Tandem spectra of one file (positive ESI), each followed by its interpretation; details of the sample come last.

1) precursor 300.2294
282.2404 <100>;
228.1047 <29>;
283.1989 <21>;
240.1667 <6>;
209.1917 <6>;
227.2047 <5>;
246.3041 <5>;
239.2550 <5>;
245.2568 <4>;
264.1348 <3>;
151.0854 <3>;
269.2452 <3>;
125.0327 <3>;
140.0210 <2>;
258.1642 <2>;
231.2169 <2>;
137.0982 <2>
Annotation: Ion formula C18H31NNaO+; adduct and structure open. Another ion of the same compound would help confirm this. Much of the strong signal is not assigned to this ion. It comes off at 1093 s.

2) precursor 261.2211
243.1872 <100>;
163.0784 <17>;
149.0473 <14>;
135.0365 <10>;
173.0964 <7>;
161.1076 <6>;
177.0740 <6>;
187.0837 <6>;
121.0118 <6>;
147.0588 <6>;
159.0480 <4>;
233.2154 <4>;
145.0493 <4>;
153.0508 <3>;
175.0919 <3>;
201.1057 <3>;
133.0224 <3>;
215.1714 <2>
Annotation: Ion formula probably C18H29O+. A better scan would help confirm this. Much of the strong signal is not assigned to this ion. It comes off at 1094 s.

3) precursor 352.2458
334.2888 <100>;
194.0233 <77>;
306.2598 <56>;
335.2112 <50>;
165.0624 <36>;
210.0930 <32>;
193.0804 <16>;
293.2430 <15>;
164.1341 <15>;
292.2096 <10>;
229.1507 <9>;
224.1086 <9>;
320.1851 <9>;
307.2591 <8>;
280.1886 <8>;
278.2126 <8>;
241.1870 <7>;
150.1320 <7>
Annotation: Ion formula probably C18H35NNaO4+. A better scan would help confirm this. Much of the strong signal is not assigned to this ion. It comes off at 1095 s.

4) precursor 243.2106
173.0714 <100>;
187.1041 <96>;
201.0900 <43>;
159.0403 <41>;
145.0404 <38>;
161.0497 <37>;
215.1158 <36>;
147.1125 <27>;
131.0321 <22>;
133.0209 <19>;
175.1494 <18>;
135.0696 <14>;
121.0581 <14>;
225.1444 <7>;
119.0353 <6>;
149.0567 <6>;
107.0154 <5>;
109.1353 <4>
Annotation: Ion formula probably C18H27+. Another ion of the same compound would help confirm this. Much of the strong signal is not assigned to this ion. It comes off at 1097 s.

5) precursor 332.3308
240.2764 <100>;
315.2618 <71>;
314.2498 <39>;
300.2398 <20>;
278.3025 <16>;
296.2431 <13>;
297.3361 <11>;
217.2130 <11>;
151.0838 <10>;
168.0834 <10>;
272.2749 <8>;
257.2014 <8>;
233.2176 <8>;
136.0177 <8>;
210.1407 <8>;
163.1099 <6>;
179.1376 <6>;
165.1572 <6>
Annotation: Ion formula C23H42N+; adduct and structure open. A better scan would help confirm this. Much of the strong signal is not assigned to this ion. It comes off at 1099 s.

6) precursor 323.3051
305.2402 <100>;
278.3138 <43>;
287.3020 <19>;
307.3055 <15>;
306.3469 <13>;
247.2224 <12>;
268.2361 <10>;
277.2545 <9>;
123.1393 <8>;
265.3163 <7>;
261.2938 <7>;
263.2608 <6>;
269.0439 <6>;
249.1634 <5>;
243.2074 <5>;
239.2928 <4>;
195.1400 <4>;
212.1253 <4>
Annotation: Ion formula probably C20H39N2O+. A better scan would help confirm this. Much of the strong signal is not assigned to this ion. It comes off at 1102 s.

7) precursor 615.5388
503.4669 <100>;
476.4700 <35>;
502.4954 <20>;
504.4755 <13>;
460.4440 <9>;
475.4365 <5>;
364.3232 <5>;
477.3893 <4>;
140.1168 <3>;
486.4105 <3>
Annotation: Reads as inorganic or metal-containing ion. A better scan would help confirm this. Confidence 0.73. It comes off at 1116 s.

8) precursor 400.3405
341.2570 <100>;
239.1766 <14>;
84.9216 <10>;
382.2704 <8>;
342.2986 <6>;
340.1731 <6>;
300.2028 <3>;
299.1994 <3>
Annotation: Ion formula probably C23H46NO4+. It comes off at 1124 s.

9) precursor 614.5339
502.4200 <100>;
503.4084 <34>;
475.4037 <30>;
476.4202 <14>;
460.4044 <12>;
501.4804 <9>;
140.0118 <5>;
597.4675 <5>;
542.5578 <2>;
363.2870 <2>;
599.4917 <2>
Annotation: Reads as inorganic or metal-containing ion. A better scan would help confirm this. Confidence 0.78. It comes off at 1127 s.

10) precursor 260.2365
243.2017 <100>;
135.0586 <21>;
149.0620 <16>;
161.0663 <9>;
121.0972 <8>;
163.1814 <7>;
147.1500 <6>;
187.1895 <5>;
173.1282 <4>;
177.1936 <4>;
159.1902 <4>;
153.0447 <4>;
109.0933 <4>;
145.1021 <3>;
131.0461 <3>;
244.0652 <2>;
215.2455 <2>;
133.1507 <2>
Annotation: Ion formula probably C18H30N+. Another ion of the same compound would help confirm this. Much of the strong signal is not assigned to this ion. It comes off at 1129 s.

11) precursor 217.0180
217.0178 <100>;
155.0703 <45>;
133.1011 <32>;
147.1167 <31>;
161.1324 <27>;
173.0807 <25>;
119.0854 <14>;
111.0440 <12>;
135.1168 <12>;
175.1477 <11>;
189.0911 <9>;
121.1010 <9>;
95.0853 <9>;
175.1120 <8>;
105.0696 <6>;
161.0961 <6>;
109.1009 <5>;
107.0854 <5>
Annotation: Fragments with one fitting formula: 111.0440 C6H7O2+. It comes off at 1129 s.

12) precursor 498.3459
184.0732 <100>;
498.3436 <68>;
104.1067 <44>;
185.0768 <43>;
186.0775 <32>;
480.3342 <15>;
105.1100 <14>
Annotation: Ion formula C24H51NO7P+; adduct and structure open. Likely class: Glycerophospholipids. The selected precursor is its M+2 isotope peak. Confidence 0.94. It comes off at 1136 s.

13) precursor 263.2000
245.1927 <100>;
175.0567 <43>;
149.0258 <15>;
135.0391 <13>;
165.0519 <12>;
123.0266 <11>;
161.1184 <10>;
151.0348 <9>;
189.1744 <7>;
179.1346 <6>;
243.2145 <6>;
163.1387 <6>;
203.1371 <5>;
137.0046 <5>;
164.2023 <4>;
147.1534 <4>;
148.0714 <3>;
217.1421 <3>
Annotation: Ion formula C17H27O2+; adduct and structure open. A better scan would help confirm this. It comes off at 1146 s.

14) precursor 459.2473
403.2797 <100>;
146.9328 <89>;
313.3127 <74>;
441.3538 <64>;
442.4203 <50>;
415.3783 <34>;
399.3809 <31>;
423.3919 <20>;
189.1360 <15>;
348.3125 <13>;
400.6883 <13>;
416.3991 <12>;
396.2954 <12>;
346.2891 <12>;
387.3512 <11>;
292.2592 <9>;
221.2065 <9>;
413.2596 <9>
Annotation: Ion formula probably C21H41NaO7P+. A better scan would help confirm this. Much of the strong signal is not assigned to this ion. It comes off at 1148 s.

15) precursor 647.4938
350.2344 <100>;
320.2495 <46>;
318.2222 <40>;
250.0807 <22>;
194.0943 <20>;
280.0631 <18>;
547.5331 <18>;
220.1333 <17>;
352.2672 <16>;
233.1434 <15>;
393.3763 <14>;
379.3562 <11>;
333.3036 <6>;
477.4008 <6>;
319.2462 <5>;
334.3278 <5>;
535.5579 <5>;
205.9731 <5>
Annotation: Ion formula probably C36H68N2NaO6+. A better scan would help confirm this. It comes off at 1150 s.

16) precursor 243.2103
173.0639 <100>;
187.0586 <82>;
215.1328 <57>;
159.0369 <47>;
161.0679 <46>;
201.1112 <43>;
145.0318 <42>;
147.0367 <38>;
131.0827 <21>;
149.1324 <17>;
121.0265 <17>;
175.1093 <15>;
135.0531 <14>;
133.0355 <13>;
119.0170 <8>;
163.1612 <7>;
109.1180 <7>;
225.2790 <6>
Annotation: Ion formula C18H27+; adduct and structure open. A better scan would help confirm this. Much of the strong signal is not assigned to this ion. It comes off at 1155 s.

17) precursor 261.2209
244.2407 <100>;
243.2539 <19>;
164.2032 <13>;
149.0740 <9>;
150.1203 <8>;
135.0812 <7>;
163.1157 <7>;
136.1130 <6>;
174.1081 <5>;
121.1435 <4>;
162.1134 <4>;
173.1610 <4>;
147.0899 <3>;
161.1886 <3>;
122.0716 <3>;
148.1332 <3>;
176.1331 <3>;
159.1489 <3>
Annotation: Ion formula probably C18H29O+. A better scan would help confirm this. Much of the strong signal is not assigned to this ion. It comes off at 1155 s.

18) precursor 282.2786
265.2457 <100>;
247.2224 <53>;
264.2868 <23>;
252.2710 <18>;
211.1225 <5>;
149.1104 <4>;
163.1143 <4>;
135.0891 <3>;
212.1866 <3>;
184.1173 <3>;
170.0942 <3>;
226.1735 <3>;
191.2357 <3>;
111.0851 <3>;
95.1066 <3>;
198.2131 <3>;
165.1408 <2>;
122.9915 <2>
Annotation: Ion formula probably C18H36NO+. Much of the strong signal is not assigned to this ion. It comes off at 1156 s.

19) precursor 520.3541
363.1717 <100> <C20H28O4P+ (loss of C10H23N)>;
419.2345 <85> <C24H36O4P+ (loss of C6H15N)>;
475.2968 <23> <C28H44O4P+ (loss of C2H7N)>;
461.2540 <15>;
104.1069 <5>;
307.1089 <5> <C16H20O4P+>;
184.0731 <4>
Annotation: [M+NH4]+ of C30H47O4P; best candidate, uncertain: bis(2,4-ditert-butylphenyl) ethyl phosphate, CCOP(=O)(Oc1ccc(C(C)(C)C)cc1C(C)(C)C)Oc1ccc(C(C)(C)C)cc1C(C)(C)C. Confidence 0.63. It comes off at 1165 s.
Possible structures for C30H47O4P [M+NH4]+ (probability): bis(2,4-ditert-butylphenyl) ethyl phosphate, CCOP(=O)(Oc1ccc(C(C)(C)C)cc1C(C)(C)C)Oc1ccc(C(C)(C)C)cc1C(C)(C)C, p=0.63 | other, p=0.37

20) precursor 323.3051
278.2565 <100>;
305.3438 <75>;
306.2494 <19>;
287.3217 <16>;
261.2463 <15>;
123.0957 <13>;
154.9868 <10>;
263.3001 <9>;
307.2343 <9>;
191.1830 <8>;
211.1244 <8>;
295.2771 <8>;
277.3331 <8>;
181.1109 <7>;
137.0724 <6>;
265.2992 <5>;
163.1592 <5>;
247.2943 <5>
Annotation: Ion formula probably C20H39N2O+. A better scan would help confirm this. Much of the strong signal is not assigned to this ion. It comes off at 1168 s.

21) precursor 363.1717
251.0468 <100> <C12H12O4P+ (loss of C8H16)>;
307.1094 <95> <C16H20O4P+ (loss of C4H8)>;
363.1716 <25> <precursor>;
209.1506 <3>
Annotation: C20H28O4P+; most likely C20H27O4P as [M+H]+. No structure assigned. Likely class: Organic phosphoric acids and derivatives. Confidence 0.72. It comes off at 1171 s.
Possible structures for C20H27O4P [M+H]+ (probability): bis(4-tert-butylphenyl) hydrogen phosphate, CC(C)(C)c1ccc(OP(=O)(O)Oc2ccc(C(C)(C)C)cc2)cc1, p=0.28 | bis(2-tert-butylphenyl) hydrogen phosphate, CC(C)(C)c1ccccc1OP(=O)(O)Oc1ccccc1C(C)(C)C, p=0.08 | other, p=0.64

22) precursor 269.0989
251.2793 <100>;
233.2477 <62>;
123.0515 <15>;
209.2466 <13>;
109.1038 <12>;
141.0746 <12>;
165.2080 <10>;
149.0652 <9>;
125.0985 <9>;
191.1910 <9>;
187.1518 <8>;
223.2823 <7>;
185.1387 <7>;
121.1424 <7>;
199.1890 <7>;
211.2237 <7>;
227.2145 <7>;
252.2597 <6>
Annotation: Ion formula probably C17H17OS+. A better scan would help confirm this. Much of the strong signal is not assigned to this ion. It comes off at 1173 s.

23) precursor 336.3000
319.2990 <100> <C20H37N3+•>;
301.2890 <54>;
95.0852 <11> <C7H11+>;
109.1007 <10> <C8H13+>;
123.1171 <9> <C9H15+>;
97.1005 <8> <C7H13+>;
128.1069 <7> <C7H14NO+>;
135.1171 <7> <C10H15+>;
240.2319 <6> <C15H30NO+ (loss of C5H8N2)>;
142.1224 <5> <C8H16NO+ (loss of C12H22N2)>;
121.1010 <5> <C9H13+>;
161.1335 <5>;
149.1326 <4> <C11H17+ (loss of C9H21N3O)>;
184.1705 <4> <C11H22NO+ (loss of C9H16N2)>;
235.2392 <4>;
107.0860 <4> <C8H11+>;
189.1647 <4>;
97.9695 <4>
Annotation: C20H38N3O+; most likely C20H37N3O as [M+H]+. No structure assigned. A better scan would help confirm this. Confidence 0.72. It comes off at 1174 s.

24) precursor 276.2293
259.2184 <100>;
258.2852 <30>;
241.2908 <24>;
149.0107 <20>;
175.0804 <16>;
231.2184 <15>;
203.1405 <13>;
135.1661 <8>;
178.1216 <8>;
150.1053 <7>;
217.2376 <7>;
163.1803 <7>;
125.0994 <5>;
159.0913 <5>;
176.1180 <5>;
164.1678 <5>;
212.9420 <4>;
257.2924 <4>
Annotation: Ion formula C16H31NNaO+; adduct and structure open. Another ion of the same compound would help confirm this. Much of the strong signal is not assigned to this ion. It comes off at 1177 s.

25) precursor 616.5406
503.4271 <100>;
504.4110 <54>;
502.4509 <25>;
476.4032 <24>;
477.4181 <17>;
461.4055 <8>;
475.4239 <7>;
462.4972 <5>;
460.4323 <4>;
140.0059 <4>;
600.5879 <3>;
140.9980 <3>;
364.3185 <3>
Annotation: Ion formula probably C36H72NO6+. The selected precursor is its M+2 isotope peak. It comes off at 1179 s.

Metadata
Organism: Homo sapiens
Mass spectrometer: LTQ Orbitrap Velos
Preparation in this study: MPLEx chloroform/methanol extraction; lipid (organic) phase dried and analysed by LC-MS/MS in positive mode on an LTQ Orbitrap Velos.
This injection: material: Calu-3 2B4 cells; time: 18 hours; treatment: MERS-CoV delta16 mutant infection; method: lipidomics, positive mode
Dataset: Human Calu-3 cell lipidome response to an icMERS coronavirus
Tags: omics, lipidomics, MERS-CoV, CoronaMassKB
